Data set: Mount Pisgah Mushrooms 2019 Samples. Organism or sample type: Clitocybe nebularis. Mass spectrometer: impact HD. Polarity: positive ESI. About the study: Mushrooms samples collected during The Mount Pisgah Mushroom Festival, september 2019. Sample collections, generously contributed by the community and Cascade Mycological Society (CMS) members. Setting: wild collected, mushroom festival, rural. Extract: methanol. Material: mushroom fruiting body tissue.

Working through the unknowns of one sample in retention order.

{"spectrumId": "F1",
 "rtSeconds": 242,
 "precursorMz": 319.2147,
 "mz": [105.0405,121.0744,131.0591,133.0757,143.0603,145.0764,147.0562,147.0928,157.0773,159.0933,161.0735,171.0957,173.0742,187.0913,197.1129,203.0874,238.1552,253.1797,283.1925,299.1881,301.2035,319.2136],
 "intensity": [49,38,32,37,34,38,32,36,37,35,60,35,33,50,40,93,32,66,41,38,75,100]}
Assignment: Neutral losses: H2O to 301.2035, 2 H2O to 283.1925. By mass alone: 145.0764 C9H9N2+, 143.0603 C9H7N2+, 133.0757 C8H9N2+.

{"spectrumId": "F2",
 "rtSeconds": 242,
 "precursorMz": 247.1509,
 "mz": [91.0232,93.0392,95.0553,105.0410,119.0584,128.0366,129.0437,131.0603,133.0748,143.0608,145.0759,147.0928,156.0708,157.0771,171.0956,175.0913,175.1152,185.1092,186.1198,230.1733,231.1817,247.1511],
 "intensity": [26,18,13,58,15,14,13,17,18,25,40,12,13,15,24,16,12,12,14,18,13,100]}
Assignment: No confident match or formula.

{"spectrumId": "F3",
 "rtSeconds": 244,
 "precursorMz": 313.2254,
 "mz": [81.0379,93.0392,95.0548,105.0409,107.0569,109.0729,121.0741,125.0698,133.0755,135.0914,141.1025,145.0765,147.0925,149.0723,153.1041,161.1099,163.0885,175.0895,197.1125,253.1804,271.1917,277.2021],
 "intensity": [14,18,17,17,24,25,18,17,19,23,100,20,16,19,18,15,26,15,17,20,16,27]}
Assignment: By mass alone: 141.1025 C7H13N2O+, 135.0914 C8H11N2+, 133.0755 C8H9N2+.

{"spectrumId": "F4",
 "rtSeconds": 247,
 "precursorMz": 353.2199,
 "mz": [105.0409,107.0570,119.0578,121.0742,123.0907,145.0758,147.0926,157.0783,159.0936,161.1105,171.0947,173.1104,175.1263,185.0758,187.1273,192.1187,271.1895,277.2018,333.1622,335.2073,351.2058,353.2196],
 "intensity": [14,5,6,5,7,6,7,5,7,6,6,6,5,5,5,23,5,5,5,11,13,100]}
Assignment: Tentative composition C20H30N2NaO2+. A better scan would help confirm this.

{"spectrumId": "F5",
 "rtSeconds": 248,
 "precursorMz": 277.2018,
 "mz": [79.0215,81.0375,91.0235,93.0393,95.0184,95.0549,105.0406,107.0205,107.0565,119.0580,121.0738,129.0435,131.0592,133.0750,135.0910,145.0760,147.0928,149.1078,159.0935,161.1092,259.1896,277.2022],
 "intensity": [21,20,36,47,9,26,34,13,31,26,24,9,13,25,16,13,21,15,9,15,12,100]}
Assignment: Neutral losses: H2O to 259.1896. By mass alone: 149.1078 C9H13N2+, 145.0760 C9H9N2+, 135.0910 C8H11N2+.

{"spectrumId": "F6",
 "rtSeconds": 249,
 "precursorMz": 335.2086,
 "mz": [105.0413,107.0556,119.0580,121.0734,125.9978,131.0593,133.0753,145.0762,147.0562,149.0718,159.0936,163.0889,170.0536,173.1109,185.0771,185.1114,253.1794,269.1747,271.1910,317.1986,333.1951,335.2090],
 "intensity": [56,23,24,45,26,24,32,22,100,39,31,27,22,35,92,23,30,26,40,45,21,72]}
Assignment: Neutral losses: CH2O2 + H2O to 271.1910. By mass alone: 145.0762 C9H9N2+, 133.0753 C8H9N2+.

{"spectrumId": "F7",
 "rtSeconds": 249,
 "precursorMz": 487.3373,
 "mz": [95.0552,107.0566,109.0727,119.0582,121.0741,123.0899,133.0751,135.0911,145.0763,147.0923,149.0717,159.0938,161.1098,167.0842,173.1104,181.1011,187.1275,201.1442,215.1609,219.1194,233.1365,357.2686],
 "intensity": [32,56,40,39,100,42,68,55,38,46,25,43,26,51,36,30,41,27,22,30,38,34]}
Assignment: By mass alone: 145.0763 C9H9N2+, 135.0911 C8H11N2+.

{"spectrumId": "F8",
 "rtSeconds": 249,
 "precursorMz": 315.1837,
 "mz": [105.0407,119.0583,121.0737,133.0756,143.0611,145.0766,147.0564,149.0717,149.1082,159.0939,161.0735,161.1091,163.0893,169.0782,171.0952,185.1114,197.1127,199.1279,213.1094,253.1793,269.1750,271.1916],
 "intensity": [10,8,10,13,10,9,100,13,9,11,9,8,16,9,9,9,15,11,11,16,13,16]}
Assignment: By mass alone: 133.0756 C8H9N2+.

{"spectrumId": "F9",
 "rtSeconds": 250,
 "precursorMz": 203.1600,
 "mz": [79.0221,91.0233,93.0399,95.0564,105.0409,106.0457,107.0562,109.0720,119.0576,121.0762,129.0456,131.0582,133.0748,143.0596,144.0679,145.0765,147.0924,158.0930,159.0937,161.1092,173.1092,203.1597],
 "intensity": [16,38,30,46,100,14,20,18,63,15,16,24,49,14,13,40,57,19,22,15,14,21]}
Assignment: Unassigned.

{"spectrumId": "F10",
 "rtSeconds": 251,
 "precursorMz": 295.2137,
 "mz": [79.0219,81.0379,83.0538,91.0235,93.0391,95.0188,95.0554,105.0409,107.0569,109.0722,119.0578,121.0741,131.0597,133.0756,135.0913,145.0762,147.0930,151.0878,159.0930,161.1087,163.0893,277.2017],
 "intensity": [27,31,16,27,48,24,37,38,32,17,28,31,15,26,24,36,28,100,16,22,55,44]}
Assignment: Neutral losses: H2O to 277.2017. By mass alone: 145.0762 C9H9N2+, 135.0913 C8H11N2+, 133.0756 C8H9N2+, 131.0597 C8H7N2+.

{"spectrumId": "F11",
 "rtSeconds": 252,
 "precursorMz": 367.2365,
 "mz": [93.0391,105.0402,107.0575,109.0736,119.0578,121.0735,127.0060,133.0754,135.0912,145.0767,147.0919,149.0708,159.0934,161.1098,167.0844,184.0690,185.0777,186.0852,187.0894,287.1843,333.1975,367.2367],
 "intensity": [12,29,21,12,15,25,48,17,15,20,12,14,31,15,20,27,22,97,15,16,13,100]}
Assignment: By mass alone: 147.0919 C9H11N2+, 135.0912 C8H11N2+, 133.0754 C8H9N2+.

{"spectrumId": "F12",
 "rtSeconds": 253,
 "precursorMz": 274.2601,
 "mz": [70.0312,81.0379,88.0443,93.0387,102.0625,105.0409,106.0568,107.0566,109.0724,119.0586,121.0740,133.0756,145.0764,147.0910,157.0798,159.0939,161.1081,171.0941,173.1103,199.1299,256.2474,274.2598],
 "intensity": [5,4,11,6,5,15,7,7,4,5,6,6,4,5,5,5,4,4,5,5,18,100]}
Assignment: No annotation.

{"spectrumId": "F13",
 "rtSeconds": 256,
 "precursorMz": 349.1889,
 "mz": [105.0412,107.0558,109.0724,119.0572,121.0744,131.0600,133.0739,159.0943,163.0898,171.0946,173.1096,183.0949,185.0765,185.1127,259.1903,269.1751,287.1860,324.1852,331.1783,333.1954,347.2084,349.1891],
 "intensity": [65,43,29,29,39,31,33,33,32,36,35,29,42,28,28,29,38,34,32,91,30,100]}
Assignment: Neutral losses: H2O to 331.1783. By mass alone: 131.0600 C8H7N2+.

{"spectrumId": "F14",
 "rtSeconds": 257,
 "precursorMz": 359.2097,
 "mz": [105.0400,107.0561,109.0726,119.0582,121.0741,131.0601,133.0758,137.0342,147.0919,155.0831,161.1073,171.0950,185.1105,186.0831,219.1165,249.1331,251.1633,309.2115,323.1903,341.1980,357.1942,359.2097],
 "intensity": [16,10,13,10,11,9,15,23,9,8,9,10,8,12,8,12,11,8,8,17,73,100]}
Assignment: Neutral losses: H2O to 341.1980. By mass alone: 161.1073 C10H13N2+, 147.0919 C9H11N2+, 133.0758 C8H9N2+, 131.0601 C8H7N2+.

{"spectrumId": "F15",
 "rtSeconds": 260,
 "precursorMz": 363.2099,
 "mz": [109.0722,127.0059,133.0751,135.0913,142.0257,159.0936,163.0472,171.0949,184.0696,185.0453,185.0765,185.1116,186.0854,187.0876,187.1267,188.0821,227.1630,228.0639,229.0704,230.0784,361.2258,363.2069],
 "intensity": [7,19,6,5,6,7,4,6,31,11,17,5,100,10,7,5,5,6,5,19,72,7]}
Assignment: By mass alone: 135.0913 C8H11N2+, 133.0751 C8H9N2+.

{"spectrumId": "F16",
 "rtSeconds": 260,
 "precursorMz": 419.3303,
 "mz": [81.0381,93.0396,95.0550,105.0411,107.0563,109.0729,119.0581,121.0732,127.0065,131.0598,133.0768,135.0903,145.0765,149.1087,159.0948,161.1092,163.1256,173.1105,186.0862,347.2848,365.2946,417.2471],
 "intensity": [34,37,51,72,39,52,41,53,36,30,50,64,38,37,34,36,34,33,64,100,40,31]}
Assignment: By mass alone: 145.0765 C9H9N2+, 131.0598 C8H7N2+.

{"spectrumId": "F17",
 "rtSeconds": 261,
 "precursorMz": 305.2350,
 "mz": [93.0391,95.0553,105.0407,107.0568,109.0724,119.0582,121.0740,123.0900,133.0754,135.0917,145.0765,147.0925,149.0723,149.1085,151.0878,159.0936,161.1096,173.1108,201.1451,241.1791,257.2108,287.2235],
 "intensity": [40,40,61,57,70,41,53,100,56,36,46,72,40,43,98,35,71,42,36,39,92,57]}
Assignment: Neutral losses: H2O to 287.2235. By mass alone: 145.0765 C9H9N2+, 135.0917 C8H11N2+.

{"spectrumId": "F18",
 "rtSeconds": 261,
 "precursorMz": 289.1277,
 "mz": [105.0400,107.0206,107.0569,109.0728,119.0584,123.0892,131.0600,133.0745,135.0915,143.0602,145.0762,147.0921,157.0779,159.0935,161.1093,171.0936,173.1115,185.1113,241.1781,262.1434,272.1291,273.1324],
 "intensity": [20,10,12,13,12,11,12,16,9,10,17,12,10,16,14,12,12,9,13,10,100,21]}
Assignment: By mass alone: 147.0921 C9H11N2+, 145.0762 C9H9N2+, 143.0602 C9H7N2+, 135.0915 C8H11N2+, 131.0600 C8H7N2+.

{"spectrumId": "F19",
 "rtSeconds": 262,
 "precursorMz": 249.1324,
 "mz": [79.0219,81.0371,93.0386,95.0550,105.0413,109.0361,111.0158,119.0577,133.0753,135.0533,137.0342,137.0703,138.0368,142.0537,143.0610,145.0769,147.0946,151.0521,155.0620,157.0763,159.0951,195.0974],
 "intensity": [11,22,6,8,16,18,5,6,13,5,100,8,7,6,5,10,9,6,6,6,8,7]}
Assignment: By mass alone: 133.0753 C8H9N2+.

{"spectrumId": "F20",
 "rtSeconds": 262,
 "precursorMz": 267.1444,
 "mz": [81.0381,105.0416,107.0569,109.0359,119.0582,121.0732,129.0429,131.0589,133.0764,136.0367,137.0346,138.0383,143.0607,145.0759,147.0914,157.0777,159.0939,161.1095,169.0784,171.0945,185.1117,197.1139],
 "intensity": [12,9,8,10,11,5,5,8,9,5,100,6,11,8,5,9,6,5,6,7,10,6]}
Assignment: By mass alone: 147.0914 C9H11N2+, 145.0759 C9H9N2+, 133.0764 C8H9N2+.

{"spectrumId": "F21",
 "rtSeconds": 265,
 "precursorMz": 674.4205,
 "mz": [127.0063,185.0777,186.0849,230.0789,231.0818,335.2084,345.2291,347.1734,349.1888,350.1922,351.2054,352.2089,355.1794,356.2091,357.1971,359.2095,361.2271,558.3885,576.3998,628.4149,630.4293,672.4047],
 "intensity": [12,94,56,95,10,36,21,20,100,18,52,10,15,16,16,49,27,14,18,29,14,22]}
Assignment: Neutral losses: CO2 to 630.4293, CH2O2 to 628.4149.

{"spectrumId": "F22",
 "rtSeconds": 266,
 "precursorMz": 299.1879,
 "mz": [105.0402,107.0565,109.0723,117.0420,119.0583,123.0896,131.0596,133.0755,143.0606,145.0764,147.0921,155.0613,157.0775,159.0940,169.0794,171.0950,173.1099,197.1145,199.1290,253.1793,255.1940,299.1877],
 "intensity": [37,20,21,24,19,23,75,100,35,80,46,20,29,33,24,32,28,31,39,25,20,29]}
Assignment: By mass alone: 147.0921 C9H11N2+, 145.0764 C9H9N2+, 143.0606 C9H7N2+, 133.0755 C8H9N2+. Candidate ion formulas, none certain: C17H23N4O+ (34% of fragment height).
